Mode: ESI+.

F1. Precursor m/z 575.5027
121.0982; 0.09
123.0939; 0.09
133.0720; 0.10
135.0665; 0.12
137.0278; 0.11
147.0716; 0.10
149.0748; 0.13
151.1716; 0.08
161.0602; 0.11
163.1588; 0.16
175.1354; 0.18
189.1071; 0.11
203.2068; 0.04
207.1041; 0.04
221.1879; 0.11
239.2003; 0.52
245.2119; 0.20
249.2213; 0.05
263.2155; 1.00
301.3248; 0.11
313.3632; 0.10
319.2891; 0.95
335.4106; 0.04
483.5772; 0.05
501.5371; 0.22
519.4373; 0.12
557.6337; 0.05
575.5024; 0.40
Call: The ion is C37H67O4+. This scan alone may not settle the call. Some main peaks are unassigned, so the spectrum may be mixed. Eluted at 907 s.

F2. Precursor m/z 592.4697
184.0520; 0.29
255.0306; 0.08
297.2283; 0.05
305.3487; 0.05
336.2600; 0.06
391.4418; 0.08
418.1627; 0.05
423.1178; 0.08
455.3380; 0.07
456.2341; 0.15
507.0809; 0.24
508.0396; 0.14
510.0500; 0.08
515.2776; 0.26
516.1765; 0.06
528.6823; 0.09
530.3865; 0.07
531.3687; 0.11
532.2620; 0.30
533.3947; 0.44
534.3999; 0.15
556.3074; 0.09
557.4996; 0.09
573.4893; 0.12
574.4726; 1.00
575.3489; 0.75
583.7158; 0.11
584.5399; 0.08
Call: The ion is C32H67NO6P+. This scan alone may not settle the call. Some main peaks are unassigned, so the spectrum may be mixed. Eluted at 882 s.

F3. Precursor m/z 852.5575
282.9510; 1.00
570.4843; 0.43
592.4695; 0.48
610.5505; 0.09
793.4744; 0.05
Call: Best ion formula, uncertain: C43H83NO13P+. Another ion of the same compound would help confirm this. Eluted at 929 s.

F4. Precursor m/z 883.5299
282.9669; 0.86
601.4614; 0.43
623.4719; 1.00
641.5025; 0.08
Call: Likely the lipid PI 36:3 (C45H81O13P, [M+Na]+). This scan alone may not settle the call. Eluted at 924 s.
Fragment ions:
  m/z 641.5025 C39H71NaO3P+
  m/z 601.4614 C34H66O6P+

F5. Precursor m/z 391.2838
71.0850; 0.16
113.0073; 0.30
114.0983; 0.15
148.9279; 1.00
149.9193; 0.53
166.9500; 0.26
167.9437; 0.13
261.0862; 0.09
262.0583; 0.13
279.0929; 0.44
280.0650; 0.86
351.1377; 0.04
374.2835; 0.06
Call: Best ion formula, uncertain: C24H39O4+. This scan alone may not settle the call. Some main peaks are unassigned, so the spectrum may be mixed. Eluted at 885 s.

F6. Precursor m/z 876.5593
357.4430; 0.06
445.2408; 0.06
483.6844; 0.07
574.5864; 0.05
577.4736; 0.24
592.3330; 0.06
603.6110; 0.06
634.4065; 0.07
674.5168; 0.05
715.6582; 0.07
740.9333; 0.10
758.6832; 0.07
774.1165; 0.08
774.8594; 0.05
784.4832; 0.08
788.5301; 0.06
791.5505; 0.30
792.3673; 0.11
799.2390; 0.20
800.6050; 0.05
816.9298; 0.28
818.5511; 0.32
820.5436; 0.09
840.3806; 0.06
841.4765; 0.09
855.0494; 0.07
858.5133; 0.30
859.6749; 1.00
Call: Best ion formula, uncertain: C45H83NO13P+. This scan alone may not settle the call. Some main peaks are unassigned, so the spectrum may be mixed. Eluted at 892 s.

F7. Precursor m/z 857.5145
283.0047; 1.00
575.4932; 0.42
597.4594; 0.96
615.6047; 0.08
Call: Best ion formula, uncertain: C43H79NaO13P+. Likely class: Glycerophospholipids. This scan alone may not settle the call. Eluted at 911 s.
Fragment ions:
  m/z 597.4594 C31H65O10+

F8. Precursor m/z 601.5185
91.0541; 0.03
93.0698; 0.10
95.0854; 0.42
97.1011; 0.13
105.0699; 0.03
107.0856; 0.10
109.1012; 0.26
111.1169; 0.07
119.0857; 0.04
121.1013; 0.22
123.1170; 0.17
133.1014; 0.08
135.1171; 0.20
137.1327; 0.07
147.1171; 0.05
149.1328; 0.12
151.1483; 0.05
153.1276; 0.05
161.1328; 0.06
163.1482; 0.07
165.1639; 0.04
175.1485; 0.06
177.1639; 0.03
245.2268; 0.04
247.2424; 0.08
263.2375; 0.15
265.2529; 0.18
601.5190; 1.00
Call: Ion C39H69O4+, likely [M+H-H2O]+ of C39H70O5; structure open. Eluted at 913 s.
Fragment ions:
  m/z 601.5190 C39H69O4+ precursor
  m/z 265.2529 C18H33O+
  m/z 263.2375 C18H31O+
  m/z 247.2424 C18H31+
  m/z 245.2268 C18H29+
  m/z 177.1639 C13H21+
  m/z 175.1485 C13H19+
  m/z 165.1639 C12H21+
  m/z 163.1482 C12H19+
  m/z 161.1328 C12H17+
  m/z 153.1276 C10H17O+
  m/z 151.1483 C11H19+
  m/z 149.1328 C11H17+
  m/z 147.1171 C11H15+
  m/z 137.1327 C10H17+
  m/z 135.1171 C10H15+
  m/z 133.1014 C10H13+
  m/z 123.1170 C9H15+
  m/z 121.1013 C9H13+
  m/z 119.0857 C9H11+
  m/z 111.1169 C8H15+
  m/z 109.1012 C8H13+
  m/z 107.0856 C8H11+
  m/z 105.0699 C8H9+
  m/z 97.1011 C7H13+
  m/z 95.0854 C7H11+
  m/z 93.0698 C7H9+
  m/z 91.0541 C7H7+

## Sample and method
Organism or sample type: Homo sapiens
Acquired on: LTQ Velos ETD
Study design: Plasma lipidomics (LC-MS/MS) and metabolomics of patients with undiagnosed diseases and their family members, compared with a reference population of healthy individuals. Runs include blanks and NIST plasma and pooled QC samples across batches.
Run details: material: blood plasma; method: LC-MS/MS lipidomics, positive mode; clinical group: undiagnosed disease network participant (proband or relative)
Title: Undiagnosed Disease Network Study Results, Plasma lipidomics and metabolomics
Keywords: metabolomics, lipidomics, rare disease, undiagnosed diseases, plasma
